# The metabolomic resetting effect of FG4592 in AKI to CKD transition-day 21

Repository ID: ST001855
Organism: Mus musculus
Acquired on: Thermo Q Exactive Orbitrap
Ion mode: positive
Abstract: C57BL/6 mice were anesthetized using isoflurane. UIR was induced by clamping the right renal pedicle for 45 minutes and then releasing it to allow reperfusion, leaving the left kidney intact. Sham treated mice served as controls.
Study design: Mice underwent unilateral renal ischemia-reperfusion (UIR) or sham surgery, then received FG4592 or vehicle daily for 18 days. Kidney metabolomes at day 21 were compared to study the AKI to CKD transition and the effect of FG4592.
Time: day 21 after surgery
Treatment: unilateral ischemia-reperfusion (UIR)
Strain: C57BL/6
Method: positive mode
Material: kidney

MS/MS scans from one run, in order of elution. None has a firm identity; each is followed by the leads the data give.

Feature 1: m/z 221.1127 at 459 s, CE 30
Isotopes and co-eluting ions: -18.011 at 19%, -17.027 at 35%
moz:57.0707 ab:0.07 assignment:C4H9+,
moz:58.0659 ab:0.06 assignment:C3H8N+,
moz:72.0448 ab:0.07 assignment:C3H6NO+,
moz:90.0553 ab:0.06 assignment:C3H8NO2+,
moz:98.0603 ab:0.04,
moz:102.0551 ab:0.04,
moz:104.1072 ab:0.79 assignment:C5H14NO+,
moz:116.0708 ab:0.04,
moz:119.0490 ab:0.07,
moz:132.0655 ab:0.07 assignment:C5H10NO3+,
moz:144.0650 ab:0.09 assignment:C6H10NO3+,
moz:147.0439 ab:0.81,
moz:161.0963 ab:0.04,
moz:162.0760 ab:0.26 assignment:C6H12NO4+,
moz:163.0388 ab:0.05,
moz:163.0756 ab:0.04,
moz:175.0863 ab:0.07,
moz:178.1219 ab:0.07,
moz:203.1025 ab:1.00 assignment:C8H15N2O4+,
moz:204.0862 ab:0.03,
moz:204.1056 ab:0.05
Which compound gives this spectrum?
Likely formula C8H16N2O5 ([M+H]+, ion C8H17N2O5+).
Possible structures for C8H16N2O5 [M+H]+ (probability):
- 5-amino-2-(2,3-dihydroxypropylamino)-5-oxopentanoic acid, NC(=O)CCC(NCC(O)CO)C(=O)O: 0.08
- CC(NC(CCC(N)=O)C(=O)O)C(O)O: 0.06
- not listed: 0.86

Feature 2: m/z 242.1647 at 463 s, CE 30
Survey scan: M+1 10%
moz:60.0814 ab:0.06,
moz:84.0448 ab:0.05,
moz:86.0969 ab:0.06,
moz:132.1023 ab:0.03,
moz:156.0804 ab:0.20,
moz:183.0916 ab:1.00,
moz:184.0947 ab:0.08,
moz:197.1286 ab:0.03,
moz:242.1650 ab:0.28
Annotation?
Neutral losses: C3H9N to 183.0916. Tentative formulas, best first: C15H20N3+ (57% of fragment height). If right, neutral C15H19N3, [M+H]+. Assuming C15H20N3+: peaks explained: 183.0916 C12H11N2+, 156.0804 C11H10N+, 86.0969 C5H12N+, 60.0814 C3H10N+. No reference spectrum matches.

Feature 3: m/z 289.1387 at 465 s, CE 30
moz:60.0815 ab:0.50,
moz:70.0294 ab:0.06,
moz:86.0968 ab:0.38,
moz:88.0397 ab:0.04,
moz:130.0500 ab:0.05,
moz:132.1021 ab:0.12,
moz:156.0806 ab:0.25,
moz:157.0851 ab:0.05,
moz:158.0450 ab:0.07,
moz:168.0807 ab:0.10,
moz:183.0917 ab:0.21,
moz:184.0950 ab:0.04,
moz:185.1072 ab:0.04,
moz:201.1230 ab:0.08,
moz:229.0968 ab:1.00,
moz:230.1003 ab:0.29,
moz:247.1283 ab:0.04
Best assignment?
The ion is C12H21N2O6+. A better scan would help confirm this. The spectrum may be mixed.

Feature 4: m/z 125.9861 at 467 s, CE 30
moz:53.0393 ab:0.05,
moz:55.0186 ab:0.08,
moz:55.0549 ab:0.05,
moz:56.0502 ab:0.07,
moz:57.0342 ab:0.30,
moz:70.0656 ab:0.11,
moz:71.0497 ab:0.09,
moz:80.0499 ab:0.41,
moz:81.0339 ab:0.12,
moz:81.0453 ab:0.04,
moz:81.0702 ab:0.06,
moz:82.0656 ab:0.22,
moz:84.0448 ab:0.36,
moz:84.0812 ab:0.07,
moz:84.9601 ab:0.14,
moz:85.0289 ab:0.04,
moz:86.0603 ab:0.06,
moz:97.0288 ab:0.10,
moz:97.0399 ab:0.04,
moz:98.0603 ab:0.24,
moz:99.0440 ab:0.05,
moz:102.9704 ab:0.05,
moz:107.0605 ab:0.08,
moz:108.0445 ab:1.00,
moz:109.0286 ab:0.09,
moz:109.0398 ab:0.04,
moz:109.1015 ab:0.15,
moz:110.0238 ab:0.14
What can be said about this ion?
No confident formula. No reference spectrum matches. The spectrum may be mixed.

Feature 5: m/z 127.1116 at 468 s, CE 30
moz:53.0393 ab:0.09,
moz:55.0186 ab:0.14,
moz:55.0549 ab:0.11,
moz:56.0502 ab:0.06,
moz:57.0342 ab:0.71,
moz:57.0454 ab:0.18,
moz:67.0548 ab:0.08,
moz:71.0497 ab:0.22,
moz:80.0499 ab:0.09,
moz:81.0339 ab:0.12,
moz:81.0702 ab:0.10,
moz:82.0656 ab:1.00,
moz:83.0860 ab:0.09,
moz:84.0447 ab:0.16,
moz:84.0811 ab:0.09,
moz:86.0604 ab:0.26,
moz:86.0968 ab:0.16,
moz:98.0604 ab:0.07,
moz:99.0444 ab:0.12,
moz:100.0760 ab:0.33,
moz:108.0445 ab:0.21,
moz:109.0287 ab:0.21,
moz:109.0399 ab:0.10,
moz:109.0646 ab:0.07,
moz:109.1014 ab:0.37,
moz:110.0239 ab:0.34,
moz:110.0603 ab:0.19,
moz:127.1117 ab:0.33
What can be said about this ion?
Neutral losses: H2O to 109.1014. Low-mass fragments fit 109.1014 C8H13+, 86.0968 C5H12N+, 84.0811 C5H10N+, 83.0860 C6H11+, 82.0656 C5H8N+, 81.0702 C6H9+, 71.0497 C4H7O+, 67.0548 C5H7+. Often a marker: 86.0968 (leucine or isoleucine immonium); isomers are possible. No confident formula. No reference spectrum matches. The spectrum may be mixed.

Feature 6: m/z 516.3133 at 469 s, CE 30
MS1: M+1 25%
moz:70.0656 ab:0.26 assignment:C4H8N+,
moz:72.0816 ab:0.09 assignment:C4H10N+,
moz:84.0815 ab:0.04,
moz:86.0968 ab:0.62 assignment:C5H12N+,
moz:115.0870 ab:0.08 assignment:C5H11N2O+,
moz:129.1028 ab:0.06 assignment:C6H13N2O+,
moz:175.1196 ab:0.10 assignment:C6H15N4O2+,
moz:225.1229 ab:0.15 assignment:C11H17N2O3+,
moz:253.1655 ab:0.19,
moz:257.1604 ab:0.21 assignment:C11H21N4O3+,
moz:399.2319 ab:0.13,
moz:417.2453 ab:1.00 assignment:C17H33N6O6+,
moz:418.2503 ab:0.08,
moz:516.3140 ab:0.46 assignment:C22H42N7O7+ precursor
What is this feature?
Likely formula C22H41N7O7 ([M+H]+, ion C22H42N7O7+).

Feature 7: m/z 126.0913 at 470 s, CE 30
moz:53.0393 ab:0.07 assignment:C4H5+,
moz:55.0185 ab:0.11 assignment:C3H3O+,
moz:55.0550 ab:0.09 assignment:C4H7+,
moz:56.0503 ab:0.07 assignment:C3H6N+,
moz:57.0342 ab:0.10 assignment:C3H5O+,
moz:58.0659 ab:0.07 assignment:C3H8N+,
moz:70.0657 ab:0.10 assignment:C4H8N+,
moz:71.0496 ab:0.14 assignment:C4H7O+,
moz:80.0499 ab:0.45 assignment:C5H6N+,
moz:81.0339 ab:0.17 assignment:C5H5O+,
moz:81.0703 ab:0.17 assignment:C6H9+,
moz:82.0655 ab:0.23 assignment:C5H8N+,
moz:84.0448 ab:0.42 assignment:C4H6NO+,
moz:84.0812 ab:0.13 assignment:C5H10N+,
moz:84.9600 ab:0.11,
moz:85.0287 ab:0.07,
moz:86.0604 ab:0.11 assignment:C4H8NO+,
moz:97.0289 ab:0.07,
moz:98.0603 ab:0.30 assignment:C5H8NO+,
moz:99.0443 ab:0.11,
moz:107.0607 ab:0.07,
moz:108.0445 ab:1.00,
moz:109.0285 ab:0.18,
moz:109.0398 ab:0.09,
moz:109.0649 ab:0.17 assignment:C7H9O+,
moz:109.1013 ab:0.09,
moz:110.0238 ab:0.28,
moz:126.0913 ab:0.79 assignment:C7H12NO+ precursor
Best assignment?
Likely formula C7H11NO ([M+H]+, ion C7H12NO+). The spectrum may be mixed.

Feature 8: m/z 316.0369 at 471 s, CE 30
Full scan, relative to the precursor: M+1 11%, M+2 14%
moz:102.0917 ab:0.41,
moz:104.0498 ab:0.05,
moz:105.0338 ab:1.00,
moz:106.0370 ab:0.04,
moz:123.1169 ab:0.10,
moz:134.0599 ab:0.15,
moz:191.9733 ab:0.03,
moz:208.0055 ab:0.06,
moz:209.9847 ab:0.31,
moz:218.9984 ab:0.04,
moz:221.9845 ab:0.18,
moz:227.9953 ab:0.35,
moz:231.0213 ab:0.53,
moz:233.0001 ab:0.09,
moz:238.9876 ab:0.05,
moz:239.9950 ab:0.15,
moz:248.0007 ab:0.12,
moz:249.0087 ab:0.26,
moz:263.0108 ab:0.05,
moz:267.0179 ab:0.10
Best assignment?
Low-mass fragments fit 102.0917 C5H12NO+. No confident formula. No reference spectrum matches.
